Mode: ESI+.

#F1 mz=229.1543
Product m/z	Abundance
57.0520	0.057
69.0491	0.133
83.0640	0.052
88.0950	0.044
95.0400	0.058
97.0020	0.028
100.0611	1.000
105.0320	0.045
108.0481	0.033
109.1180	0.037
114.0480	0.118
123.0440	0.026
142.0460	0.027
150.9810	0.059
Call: Best ion formula, uncertain: C11H21N2O3+. A better scan would help confirm this. Some main peaks are unassigned, so the spectrum may be mixed. RT 50.4 min.

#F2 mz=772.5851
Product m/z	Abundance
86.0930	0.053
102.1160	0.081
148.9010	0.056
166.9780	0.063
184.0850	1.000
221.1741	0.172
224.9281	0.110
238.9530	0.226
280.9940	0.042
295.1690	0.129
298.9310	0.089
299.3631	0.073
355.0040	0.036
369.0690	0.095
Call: Fragments: 295.1690 C20H23O2+, 221.1741 C11H25O4+. Best ion formula, uncertain: C43H83NO8P+. Likely class: Glycerophospholipids. RT 50.4 min.

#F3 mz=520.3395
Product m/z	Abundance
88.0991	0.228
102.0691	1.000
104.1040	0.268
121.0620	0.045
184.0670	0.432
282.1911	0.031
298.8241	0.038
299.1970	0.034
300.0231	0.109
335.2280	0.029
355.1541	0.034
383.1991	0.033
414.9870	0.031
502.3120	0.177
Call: Best ion formula, uncertain: C26H51NO7P+. Some main peaks are unassigned, so the spectrum may be mixed. RT 50.4 min.

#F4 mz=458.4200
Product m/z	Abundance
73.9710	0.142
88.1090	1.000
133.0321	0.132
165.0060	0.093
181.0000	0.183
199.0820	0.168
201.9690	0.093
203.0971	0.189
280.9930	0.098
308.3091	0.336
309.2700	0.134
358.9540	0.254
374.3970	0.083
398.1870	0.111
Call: Best ion formula, uncertain: C27H56NO4+. Some main peaks are unassigned, so the spectrum may be mixed. RT 50.4 min.

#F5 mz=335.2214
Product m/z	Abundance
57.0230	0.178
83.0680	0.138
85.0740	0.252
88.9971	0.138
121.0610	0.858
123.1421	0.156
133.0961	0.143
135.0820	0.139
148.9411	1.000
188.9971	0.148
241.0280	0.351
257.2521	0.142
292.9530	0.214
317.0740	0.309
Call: Best ion formula, uncertain: C20H31O4+. RT 50.4 min.

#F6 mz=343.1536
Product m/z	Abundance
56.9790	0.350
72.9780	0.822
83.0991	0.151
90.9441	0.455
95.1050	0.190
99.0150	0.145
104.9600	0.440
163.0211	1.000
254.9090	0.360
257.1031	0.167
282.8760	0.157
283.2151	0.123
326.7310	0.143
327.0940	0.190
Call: Unknown. RT 50.4 min.

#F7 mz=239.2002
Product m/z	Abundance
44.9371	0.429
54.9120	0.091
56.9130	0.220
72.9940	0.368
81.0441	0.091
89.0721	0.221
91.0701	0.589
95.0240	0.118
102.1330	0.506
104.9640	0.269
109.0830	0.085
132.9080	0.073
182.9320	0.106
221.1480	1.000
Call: Unassigned. RT 50.4 min.

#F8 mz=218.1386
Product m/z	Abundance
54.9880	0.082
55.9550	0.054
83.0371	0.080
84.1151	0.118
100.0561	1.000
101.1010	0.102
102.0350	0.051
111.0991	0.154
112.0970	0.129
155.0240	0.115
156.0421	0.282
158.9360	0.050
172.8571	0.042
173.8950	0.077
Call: Best ion formula, uncertain: C10H20NO4+. Some main peaks are unassigned, so the spectrum may be mixed. RT 50.4 min.

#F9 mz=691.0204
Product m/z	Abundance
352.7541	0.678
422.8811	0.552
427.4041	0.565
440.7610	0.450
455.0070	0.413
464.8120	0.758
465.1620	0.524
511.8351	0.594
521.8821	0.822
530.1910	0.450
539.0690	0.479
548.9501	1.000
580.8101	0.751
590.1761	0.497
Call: Reads as inorganic or metal-containing ion. RT 50.4 min.

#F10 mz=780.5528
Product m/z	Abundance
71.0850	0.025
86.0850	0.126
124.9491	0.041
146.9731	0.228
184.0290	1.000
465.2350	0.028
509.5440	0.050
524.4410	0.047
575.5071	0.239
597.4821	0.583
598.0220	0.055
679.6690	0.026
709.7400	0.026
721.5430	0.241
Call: Best ion formula, uncertain: C44H79NO8P+. A better scan would help confirm this. RT 50.4 min.

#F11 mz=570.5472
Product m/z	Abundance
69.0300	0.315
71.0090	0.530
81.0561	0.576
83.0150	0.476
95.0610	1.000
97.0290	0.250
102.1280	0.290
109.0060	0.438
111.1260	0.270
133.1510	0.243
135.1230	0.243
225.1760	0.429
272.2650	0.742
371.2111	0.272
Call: Not annotated. RT 50.4 min.

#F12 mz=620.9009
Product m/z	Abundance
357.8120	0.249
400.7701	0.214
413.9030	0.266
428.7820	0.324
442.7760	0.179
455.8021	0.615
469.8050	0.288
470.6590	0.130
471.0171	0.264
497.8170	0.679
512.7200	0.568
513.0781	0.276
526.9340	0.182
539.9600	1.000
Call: Reads as inorganic or metal-containing ion. RT 50.4 min.

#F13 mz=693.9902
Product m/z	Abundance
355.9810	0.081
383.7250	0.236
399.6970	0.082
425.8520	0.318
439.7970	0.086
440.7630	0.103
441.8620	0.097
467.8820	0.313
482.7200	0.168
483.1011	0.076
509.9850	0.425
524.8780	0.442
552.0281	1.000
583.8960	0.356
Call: Reads as inorganic or metal-containing ion. RT 50.4 min.

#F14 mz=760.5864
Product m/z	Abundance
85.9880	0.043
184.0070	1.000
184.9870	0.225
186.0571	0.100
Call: Probably PC 34:1, C42H82NO8P, as [M+H]+. RT 50.4 min.

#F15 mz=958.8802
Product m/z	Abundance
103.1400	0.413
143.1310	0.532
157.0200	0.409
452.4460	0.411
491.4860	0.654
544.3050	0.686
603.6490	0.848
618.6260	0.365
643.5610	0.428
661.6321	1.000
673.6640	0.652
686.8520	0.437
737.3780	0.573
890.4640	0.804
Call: Ion formula C61H116NO6+; adduct and structure open. Some main peaks are unassigned, so the spectrum may be mixed. RT 50.5 min.

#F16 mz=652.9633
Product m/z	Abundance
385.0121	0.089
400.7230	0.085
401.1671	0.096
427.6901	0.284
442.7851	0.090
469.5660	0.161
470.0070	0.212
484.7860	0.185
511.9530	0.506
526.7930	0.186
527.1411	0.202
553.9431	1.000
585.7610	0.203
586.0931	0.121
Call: Reads as inorganic or metal-containing ion. RT 50.5 min.

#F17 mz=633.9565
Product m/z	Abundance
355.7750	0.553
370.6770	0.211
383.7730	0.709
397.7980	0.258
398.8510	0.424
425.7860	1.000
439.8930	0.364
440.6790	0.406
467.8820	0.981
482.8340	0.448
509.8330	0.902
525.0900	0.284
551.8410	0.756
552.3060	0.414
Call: Reads as inorganic or metal-containing ion. RT 50.5 min.

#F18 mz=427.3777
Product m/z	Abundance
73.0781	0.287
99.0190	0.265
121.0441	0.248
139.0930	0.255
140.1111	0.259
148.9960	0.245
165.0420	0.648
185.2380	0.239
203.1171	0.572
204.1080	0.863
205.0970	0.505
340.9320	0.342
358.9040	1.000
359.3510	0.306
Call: Ion formula C26H51O4+; adduct and structure open. A better scan would help confirm this. Some main peaks are unassigned, so the spectrum may be mixed. RT 50.5 min.

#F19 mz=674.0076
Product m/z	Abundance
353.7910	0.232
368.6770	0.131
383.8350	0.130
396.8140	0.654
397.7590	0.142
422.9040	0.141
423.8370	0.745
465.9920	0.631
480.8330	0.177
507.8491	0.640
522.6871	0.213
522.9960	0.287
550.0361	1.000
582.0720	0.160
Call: Reads as inorganic or metal-containing ion. RT 50.5 min.

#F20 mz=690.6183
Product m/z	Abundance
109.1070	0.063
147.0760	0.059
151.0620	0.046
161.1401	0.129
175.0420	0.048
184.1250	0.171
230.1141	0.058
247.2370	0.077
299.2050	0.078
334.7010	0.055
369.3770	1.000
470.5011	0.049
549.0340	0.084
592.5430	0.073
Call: Best ion formula, uncertain: C47H80NO2+. Some main peaks are unassigned, so the spectrum may be mixed. RT 50.5 min.

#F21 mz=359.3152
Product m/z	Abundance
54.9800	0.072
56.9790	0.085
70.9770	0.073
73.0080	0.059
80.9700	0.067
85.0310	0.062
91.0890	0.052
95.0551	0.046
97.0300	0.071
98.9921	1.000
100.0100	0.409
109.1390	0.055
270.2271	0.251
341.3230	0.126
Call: Best ion formula, uncertain: C21H43O4+. A better scan would help confirm this. Some main peaks are unassigned, so the spectrum may be mixed. RT 50.5 min.

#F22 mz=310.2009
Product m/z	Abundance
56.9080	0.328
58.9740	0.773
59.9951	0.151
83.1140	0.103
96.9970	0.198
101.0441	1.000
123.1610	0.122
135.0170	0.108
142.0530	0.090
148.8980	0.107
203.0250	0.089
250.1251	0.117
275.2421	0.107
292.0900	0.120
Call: Best ion formula, uncertain: C17H28NO4+. A better scan would help confirm this. Some main peaks are unassigned, so the spectrum may be mixed. RT 50.5 min.

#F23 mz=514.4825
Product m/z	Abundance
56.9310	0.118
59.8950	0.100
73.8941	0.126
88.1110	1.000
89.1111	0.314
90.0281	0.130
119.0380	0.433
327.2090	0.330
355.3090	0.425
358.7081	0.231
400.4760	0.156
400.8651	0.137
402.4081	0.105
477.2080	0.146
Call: Assigned ions: 402.4081 C28H52N+, 88.1110 C5H14N+. Best ion formula, uncertain: C31H64NO4+. RT 50.5 min.

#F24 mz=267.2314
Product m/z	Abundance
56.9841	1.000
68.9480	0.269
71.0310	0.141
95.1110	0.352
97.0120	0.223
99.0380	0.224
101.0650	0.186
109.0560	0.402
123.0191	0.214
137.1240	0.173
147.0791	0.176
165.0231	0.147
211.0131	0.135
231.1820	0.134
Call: No confident match or formula. RT 50.5 min.

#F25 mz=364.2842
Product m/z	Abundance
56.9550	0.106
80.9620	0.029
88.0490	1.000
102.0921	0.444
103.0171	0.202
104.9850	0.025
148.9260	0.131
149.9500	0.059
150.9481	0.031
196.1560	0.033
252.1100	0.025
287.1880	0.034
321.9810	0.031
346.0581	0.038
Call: Best ion formula, uncertain: C22H38NO3+. A better scan would help confirm this. Some main peaks are unassigned, so the spectrum may be mixed. RT 50.5 min.

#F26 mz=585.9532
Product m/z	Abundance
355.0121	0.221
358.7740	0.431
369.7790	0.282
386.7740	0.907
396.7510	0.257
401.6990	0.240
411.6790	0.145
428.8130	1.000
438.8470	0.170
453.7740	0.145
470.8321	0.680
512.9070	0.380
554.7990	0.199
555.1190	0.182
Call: Reads as inorganic or metal-containing ion. RT 50.5 min.

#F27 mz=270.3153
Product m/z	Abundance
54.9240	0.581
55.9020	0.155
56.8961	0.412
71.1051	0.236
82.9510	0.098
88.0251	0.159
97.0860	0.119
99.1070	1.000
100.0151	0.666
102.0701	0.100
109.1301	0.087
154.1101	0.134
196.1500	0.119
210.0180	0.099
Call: Best ion formula, uncertain: C18H40N+. Some main peaks are unassigned, so the spectrum may be mixed. RT 50.5 min.

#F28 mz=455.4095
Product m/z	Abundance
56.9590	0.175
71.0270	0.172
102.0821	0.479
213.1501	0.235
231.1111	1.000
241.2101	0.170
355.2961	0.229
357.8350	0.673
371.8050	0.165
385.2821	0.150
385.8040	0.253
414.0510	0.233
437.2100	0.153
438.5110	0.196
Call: Unknown. RT 50.5 min.

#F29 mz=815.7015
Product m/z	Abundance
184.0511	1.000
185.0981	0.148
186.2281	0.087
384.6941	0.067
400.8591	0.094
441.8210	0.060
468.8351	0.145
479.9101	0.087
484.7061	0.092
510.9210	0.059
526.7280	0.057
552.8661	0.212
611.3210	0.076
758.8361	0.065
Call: Likely formula C47H95N2O6P ([M+H]+, ion C47H96N2O6P+). A better scan would help confirm this. RT 50.5 min.

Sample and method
Sample origin: Homo sapiens
Acquired on: Orbitrap Eclipse
This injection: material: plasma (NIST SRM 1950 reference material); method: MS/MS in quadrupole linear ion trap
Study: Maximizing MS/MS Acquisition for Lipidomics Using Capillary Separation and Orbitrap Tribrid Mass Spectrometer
